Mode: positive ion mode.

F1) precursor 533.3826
111.1184|4
117.0328|11 [C8H5O+]
123.0438|3
145.0277|81 [C9H5O2+]
149.0592|10 [C9H9O2+]
163.0399|4
177.0542|100 [C10H9O3+]
195.0662|5 [C10H11O4+]
204.1010|4
335.2256|3
Result: Tentatively COc1cc(C=CC(=O)OCCCCCCCCCCCCCCCCCCCCCC(=O)O)ccc1O or a related isomer (C32H52O6, [M+H]+). Class: Cinnamic acids and derivatives. (p = 0.69). It comes off at 981 s.
Chance of each structure for C32H52O6 [M+H]+: COc1cc(C=CC(=O)OCCCCCCCCCCCCCCCCCCCCCC(=O)O)ccc1O (69%); not listed (31%)

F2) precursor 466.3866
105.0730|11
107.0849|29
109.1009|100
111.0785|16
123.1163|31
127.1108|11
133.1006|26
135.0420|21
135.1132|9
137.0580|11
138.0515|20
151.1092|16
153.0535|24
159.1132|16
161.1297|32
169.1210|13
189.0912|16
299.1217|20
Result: By mass alone: 123.1163 C9H15+, 109.1009 C8H13+, 107.0849 C8H11+. It comes off at 981 s.

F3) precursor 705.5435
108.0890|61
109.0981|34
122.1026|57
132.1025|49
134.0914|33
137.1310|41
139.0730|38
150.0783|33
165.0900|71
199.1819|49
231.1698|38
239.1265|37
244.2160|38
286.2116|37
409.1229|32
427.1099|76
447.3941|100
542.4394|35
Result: By mass alone: 132.1025 C6H14NO2+. It comes off at 983 s.

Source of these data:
Organism or sample type: Oldenlandia diffusa
Acquired on: 6545 Q-TOF LC/MS
Preparation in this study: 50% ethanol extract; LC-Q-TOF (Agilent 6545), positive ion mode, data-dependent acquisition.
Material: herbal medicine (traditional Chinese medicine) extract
Extract: 50% ethanol
Study: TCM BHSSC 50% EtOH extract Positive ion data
Tags: TCM, 50% EtOH extract
